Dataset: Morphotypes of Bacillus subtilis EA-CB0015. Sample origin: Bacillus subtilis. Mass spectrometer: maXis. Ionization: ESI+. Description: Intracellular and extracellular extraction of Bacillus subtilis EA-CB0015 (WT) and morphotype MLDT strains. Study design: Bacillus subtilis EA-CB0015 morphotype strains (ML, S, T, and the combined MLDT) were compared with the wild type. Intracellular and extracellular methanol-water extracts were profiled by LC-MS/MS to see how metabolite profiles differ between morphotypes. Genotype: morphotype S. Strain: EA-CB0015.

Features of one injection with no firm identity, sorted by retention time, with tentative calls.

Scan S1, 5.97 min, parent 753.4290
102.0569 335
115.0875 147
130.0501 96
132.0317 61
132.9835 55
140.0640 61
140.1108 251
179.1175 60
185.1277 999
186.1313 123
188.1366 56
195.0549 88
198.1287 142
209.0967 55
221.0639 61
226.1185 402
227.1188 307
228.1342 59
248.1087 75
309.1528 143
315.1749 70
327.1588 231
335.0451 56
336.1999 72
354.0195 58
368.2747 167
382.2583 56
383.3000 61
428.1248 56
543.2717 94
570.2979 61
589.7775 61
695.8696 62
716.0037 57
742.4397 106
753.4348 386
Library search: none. Formula: undetermined. Small ions: 130.0501 C5H8NO3+, 115.0875 C5H11N2O+.

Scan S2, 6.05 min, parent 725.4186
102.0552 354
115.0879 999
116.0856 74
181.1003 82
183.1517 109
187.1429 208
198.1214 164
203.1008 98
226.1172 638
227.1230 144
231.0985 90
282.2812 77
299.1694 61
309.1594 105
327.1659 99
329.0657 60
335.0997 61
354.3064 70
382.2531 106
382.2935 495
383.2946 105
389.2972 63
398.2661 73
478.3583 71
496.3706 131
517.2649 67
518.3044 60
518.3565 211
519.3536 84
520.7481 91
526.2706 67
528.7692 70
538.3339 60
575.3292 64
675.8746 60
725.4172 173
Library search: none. Ranked ion formulas (unconfirmed): C33H57N8O10+, score 0.18. Small ions: 115.0879 C5H11N2O+, 102.0552 C4H8NO2+.

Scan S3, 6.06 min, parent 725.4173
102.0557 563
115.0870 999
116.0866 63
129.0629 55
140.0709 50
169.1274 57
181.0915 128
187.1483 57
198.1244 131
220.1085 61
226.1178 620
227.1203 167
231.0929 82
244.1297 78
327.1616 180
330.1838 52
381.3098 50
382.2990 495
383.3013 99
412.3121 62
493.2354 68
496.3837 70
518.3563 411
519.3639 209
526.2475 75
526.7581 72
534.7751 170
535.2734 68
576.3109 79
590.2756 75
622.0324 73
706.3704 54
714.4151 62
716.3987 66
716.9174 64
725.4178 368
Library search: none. Formula: undetermined. Small ions: 115.0870 C5H11N2O+, 102.0557 C4H8NO2+.

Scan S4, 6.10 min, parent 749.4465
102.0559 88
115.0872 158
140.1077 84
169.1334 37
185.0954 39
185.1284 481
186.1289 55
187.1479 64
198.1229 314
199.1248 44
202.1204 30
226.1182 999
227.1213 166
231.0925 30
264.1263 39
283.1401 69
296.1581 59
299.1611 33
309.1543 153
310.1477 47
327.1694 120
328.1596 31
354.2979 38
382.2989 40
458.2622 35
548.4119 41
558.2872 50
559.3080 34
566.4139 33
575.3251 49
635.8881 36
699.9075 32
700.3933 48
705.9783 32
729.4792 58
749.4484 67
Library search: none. Formula: undetermined. Small ions: 115.0872 C5H11N2O+, 102.0559 C4H8NO2+.

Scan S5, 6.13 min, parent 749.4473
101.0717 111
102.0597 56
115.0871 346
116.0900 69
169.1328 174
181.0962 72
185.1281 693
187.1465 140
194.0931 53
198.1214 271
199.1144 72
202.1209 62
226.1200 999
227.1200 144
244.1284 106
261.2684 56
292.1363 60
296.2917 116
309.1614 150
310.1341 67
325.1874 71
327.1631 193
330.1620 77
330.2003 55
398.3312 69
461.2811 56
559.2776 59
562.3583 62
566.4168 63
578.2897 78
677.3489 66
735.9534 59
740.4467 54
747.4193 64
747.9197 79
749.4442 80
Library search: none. Formula: undetermined. Small ions: 115.0871 C5H11N2O+, 101.0717 C4H9N2O+.

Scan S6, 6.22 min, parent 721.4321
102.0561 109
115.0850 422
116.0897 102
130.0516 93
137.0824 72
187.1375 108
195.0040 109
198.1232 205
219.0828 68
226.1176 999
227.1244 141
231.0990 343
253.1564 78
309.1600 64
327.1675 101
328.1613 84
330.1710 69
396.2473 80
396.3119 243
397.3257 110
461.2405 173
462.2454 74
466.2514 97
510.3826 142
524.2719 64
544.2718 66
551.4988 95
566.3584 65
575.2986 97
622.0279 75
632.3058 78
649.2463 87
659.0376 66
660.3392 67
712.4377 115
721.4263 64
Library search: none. Formula: undetermined. Losses from the precursor: C12H20O10 to 397.3257. Small ions: 102.0561 C4H8NO2+.

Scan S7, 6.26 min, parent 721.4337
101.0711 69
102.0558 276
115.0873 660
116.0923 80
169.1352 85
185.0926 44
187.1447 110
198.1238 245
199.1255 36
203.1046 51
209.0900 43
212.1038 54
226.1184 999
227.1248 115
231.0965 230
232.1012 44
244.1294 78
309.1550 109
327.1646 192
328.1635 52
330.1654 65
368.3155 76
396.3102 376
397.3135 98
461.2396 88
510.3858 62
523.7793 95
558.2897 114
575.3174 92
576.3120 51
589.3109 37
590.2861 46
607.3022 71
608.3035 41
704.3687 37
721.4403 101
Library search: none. Formula: undetermined. Small ions: 169.1352 C9H17N2O+, 115.0873 C5H11N2O+, 102.0558 C4H8NO2+, 101.0711 C4H9N2O+.

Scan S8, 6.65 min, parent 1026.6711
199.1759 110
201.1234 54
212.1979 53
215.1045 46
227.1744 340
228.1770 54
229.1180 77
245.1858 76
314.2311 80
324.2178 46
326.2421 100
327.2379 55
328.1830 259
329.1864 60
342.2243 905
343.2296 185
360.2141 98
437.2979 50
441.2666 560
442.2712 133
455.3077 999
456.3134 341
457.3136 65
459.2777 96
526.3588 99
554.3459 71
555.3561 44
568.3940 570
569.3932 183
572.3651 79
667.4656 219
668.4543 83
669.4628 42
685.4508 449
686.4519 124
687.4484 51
[M+H]+ of C51H91N7O14; a weak lead is CC(C)CCCCCCCC(O)CC(=O)NC(CCC(=O)O)C(=O)NC(CC(C)C)C(=O)NC(CC(C)C)C(=O)NC(C(=O)NC(CC(=O)O)C(=O)NC(CC(C)C)C(=O)NC(CC(C)C)C(=O)O)C(C)C or something close to it. Likely class: Carboxylic acids and derivatives.
Chance of each structure for C51H91N7O14 [M+H]+: 0.31 CC(C)CCCCCCCC(O)CC(=O)NC(CCC(=O)O)C(=O)NC(CC(C)C)C(=O)NC(CC(C)C)C(=O)NC(C(=O)NC(CC(=O)O)C(=O)NC(CC(C)C)C(=O)NC(CC(C)C)C(=O)O)C(C)C; 0.69 something else
Annotated peaks: m/z 201.1234 C9H17N2O3+; m/z 229.1180 C10H17N2O4+; m/z 245.1858 C12H25N2O3+

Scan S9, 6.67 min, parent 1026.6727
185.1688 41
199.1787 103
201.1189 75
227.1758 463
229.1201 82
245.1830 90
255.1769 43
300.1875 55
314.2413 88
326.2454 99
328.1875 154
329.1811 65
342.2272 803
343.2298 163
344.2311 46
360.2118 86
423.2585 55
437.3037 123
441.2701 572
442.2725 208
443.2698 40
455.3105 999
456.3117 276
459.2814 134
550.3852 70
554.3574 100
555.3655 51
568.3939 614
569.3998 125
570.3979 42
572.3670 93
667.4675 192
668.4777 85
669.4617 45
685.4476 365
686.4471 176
[M+H]+ of C51H91N7O14; a weak lead is CC(C)CCCCCCCC(O)CC(=O)NC(CCC(=O)O)C(=O)NC(CC(C)C)C(=O)NC(CC(C)C)C(=O)NC(C(=O)NC(CC(=O)O)C(=O)NC(CC(C)C)C(=O)NC(CC(C)C)C(=O)O)C(C)C or something close to it.
Chance of each structure for C51H91N7O14 [M+H]+: 0.31 CC(C)CCCCCCCC(O)CC(=O)NC(CCC(=O)O)C(=O)NC(CC(C)C)C(=O)NC(CC(C)C)C(=O)NC(C(=O)NC(CC(=O)O)C(=O)NC(CC(C)C)C(=O)NC(CC(C)C)C(=O)O)C(C)C; 0.69 something else
Annotated peaks: m/z 227.1758 C12H23N2O2+; m/z 300.1875 C9H26N5O6+; m/z 326.2454 C17H32N3O3+

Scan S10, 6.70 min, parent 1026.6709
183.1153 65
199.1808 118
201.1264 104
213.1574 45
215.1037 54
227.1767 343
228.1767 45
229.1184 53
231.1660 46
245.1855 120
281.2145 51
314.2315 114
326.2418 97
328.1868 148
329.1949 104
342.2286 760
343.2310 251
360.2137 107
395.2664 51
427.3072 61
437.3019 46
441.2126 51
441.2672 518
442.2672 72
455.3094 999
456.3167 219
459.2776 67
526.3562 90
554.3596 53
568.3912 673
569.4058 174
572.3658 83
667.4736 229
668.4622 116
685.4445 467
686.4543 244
[M+H]+ of C51H91N7O14; a weak lead is CC(C)CCCCCCCC(O)CC(=O)NC(CCC(=O)O)C(=O)NC(CC(C)C)C(=O)NC(CC(C)C)C(=O)NC(C(=O)NC(CC(=O)O)C(=O)NC(CC(C)C)C(=O)NC(CC(C)C)C(=O)O)C(C)C or something close to it.
Chance of each structure for C51H91N7O14 [M+H]+: 0.31 CC(C)CCCCCCCC(O)CC(=O)NC(CCC(=O)O)C(=O)NC(CC(C)C)C(=O)NC(CC(C)C)C(=O)NC(C(=O)NC(CC(=O)O)C(=O)NC(CC(C)C)C(=O)NC(CC(C)C)C(=O)O)C(C)C; 0.69 something else
Annotated peaks: m/z 199.1808 C11H23N2O+; m/z 227.1767 C12H23N2O2+; m/z 228.1767 C16H22N+; m/z 245.1855 C12H25N2O3+

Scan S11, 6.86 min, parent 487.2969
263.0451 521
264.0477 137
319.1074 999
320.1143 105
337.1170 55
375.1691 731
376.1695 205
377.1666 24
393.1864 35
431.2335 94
Tentatively CC(C)(C)c1cc2c(c(C(C)(C)C)c1)OP(=O)(O)Oc1c(cc(C(C)(C)C)cc1C(C)(C)C)C2 (C29H43O4P, [M+H]+). A better scan would help confirm this.
Chance of each structure for C29H43O4P [M+H]+: 0.53 CC(C)(C)c1cc2c(c(C(C)(C)C)c1)OP(=O)(O)Oc1c(cc(C(C)(C)C)cc1C(C)(C)C)C2; 0.47 something else
Annotated peaks: m/z 263.0451 C13H12O4P+; m/z 319.1074 C17H20O4P+; m/z 431.2335 C25H36O4P+ (C4H8 lost)

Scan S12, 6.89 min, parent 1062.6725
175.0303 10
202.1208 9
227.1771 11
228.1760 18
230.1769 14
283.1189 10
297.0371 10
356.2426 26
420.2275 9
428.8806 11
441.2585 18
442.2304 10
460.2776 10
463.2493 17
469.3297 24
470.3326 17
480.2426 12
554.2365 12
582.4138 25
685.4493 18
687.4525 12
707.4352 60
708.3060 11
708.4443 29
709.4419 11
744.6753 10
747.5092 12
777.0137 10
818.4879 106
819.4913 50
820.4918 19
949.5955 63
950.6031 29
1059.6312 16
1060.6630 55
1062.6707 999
Likely formula C52H93N7O14 ([M+Na]+, ion C52H93N7NaO14+). Likely class: Carboxylic acids and derivatives. Another ion of the same compound would help confirm this.
Annotated peaks: m/z 228.1760 C16H22N+; m/z 230.1769 C12H24NO3+; m/z 708.3060 C30H47N5NaO13+; m/z 1062.6707 C52H93N7NaO14+ (precursor)

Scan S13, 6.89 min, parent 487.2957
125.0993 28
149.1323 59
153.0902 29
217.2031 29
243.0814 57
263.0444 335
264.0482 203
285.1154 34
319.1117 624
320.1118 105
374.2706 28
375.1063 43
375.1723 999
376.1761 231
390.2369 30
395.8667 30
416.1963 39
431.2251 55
Tentatively CC(C)(C)c1cc2c(c(C(C)(C)C)c1)OP(=O)(O)Oc1c(cc(C(C)(C)C)cc1C(C)(C)C)C2 (C29H43O4P, [M+H]+).
Chance of each structure for C29H43O4P [M+H]+: 0.56 CC(C)(C)c1cc2c(c(C(C)(C)C)c1)OP(=O)(O)Oc1c(cc(C(C)(C)C)cc1C(C)(C)C)C2; 0.44 something else
Annotated peaks: m/z 149.1323 C11H17+; m/z 243.0814 C18H11O+; m/z 319.1117 C17H20O4P+; m/z 375.1723 C21H28O4P+

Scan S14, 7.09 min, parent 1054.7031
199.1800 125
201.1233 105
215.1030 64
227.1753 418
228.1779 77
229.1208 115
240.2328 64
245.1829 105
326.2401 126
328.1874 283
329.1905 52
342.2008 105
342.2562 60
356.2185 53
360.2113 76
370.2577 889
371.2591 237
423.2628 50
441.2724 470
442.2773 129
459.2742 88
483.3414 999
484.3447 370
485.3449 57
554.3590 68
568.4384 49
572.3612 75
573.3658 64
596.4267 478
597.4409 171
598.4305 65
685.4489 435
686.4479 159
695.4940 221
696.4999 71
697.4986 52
[M+H]+ of C53H95N7O14; a weak lead is CCC(C)CCCCCCCCC(O)CC(=O)NC(CCC(=O)O)C(=O)NC(CC(C)C)C(=O)NC(CC(C)C)C(=O)NC(C(=O)NC(CC(=O)O)C(=O)NC(CC(C)C)C(=O)NC(CC(C)C)C(=O)O)C(C)C or something close to it. Likely class: Carboxylic acids and derivatives.
Chance of each structure for C53H95N7O14 [M+H]+: 0.10 Gageostatin B, CCC(C)CC(C)CCCCCC(O)CC(=O)NC(CCC(=O)O)C(=O)NC(CC(C)C)C(=O)NC(CC(C)C)C(=O)NC(C(=O)NC(CC(=O)O)C(=O)NC(CC(C)C)C(=O)NC(CC(C)C)C(=O)O)C(C)C; 0.09 CCC(C)CCCCCCCCC(O)CC(=O)NC(CCC(=O)O)C(=O)NC(CC(C)C)C(=O)NC(CC(C)C)C(=O)NC(C(=O)NC(CC(=O)O)C(=O)NC(CC(C)C)C(=O)NC(CC(C)C)C(=O)O)C(C)C; 0.08 CC(C)CCCCCCCCCC(O)CC(=O)NC(CCC(=O)O)C(=O)NC(CC(C)C)C(=O)NC(CC(C)C)C(=O)NC(C(=O)NC(CC(=O)O)C(=O)NC(CC(C)C)C(=O)NC(CC(C)C)C(=O)O)C(C)C; 0.73 something else
Annotated peaks: m/z 199.1800 C11H23N2O+; m/z 201.1233 C9H17N2O3+; m/z 227.1753 C12H23N2O2+; m/z 240.2328 C15H30NO+; m/z 326.2401 C12H32N5O5+; m/z 342.2562 C21H32N3O+

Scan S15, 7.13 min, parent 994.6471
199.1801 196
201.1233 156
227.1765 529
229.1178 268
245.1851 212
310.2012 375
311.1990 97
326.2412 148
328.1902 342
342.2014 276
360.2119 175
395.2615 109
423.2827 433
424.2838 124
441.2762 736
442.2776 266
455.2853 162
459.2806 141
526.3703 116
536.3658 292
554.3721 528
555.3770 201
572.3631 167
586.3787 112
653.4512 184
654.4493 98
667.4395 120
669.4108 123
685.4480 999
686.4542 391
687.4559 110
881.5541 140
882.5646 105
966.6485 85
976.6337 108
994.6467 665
[M+H]+ of C50H87N7O13; a weak lead is Lipopeptide NO, CC(C)CCCCCCC1CC(=O)NC(CCC(=O)O)C(=O)NC(CC(C)C)C(=O)NC(CC(C)C)C(=O)NC(C(C)C)C(=O)NC(CC(=O)O)C(=O)NC(CC(C)C)C(=O)NC(CC(C)C)C(=O)O1 or something close to it. Likely class: Peptidomimetics.
Chance of each structure for C50H87N7O13 [M+H]+: 0.07 Lipopeptide NO, CC(C)CCCCCCC1CC(=O)NC(CCC(=O)O)C(=O)NC(CC(C)C)C(=O)NC(CC(C)C)C(=O)NC(C(C)C)C(=O)NC(CC(=O)O)C(=O)NC(CC(C)C)C(=O)NC(CC(C)C)C(=O)O1; 0.03 CCCCCCCCCC1CC(=O)NC(CCC(=O)O)C(=O)NC(CC(C)C)C(=O)NC(CC(C)C)C(=O)NC(C(C)C)C(=O)NC(CC(=O)O)C(=O)NC(CC(C)C)C(=O)NC(CC(C)C)C(=O)O1; 0.90 something else
Annotated peaks: m/z 199.1801 C11H23N2O+; m/z 201.1233 C9H17N2O3+; m/z 227.1765 C12H23N2O2+; m/z 229.1178 C10H17N2O4+; m/z 326.2412 C12H32N5O5+; m/z 966.6485 C49H88N7O12+ (CO lost); m/z 976.6337 C50H86N7O12+ (H2O lost); m/z 994.6467 C50H88N7O13+ (precursor)

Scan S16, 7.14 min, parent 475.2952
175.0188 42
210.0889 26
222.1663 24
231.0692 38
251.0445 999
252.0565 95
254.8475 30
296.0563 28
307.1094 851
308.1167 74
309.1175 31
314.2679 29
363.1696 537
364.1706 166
Likely formula C28H43O4P ([M+H]+, ion C28H44O4P+). Likely class: Organic phosphoric acids and derivatives.
Chance of each structure for C28H43O4P [M+H]+: 0.30 bis(2,4-ditert-butylphenyl) hydrogen phosphate, CC(C)(C)c1ccc(OP(=O)(O)Oc2ccc(C(C)(C)C)cc2C(C)(C)C)c(C(C)(C)C)c1; 0.07 bis(2,6-ditert-butylphenyl) hydrogen phosphate, CC(C)(C)c1cccc(C(C)(C)C)c1OP(=O)(O)Oc1c(C(C)(C)C)cccc1C(C)(C)C; 0.04 CC(C)(C)CC(C)(C)c1ccc(OP(=O)(O)Oc2ccc(C(C)(C)CC(C)(C)C)cc2)cc1; 0.03 bis(3,5-ditert-butylphenyl) hydrogen phosphate, CC(C)(C)c1cc(OP(=O)(O)Oc2cc(C(C)(C)C)cc(C(C)(C)C)c2)cc(C(C)(C)C)c1; 0.56 something else
Annotated peaks: m/z 307.1094 C16H20O4P+; m/z 363.1696 C20H28O4P+
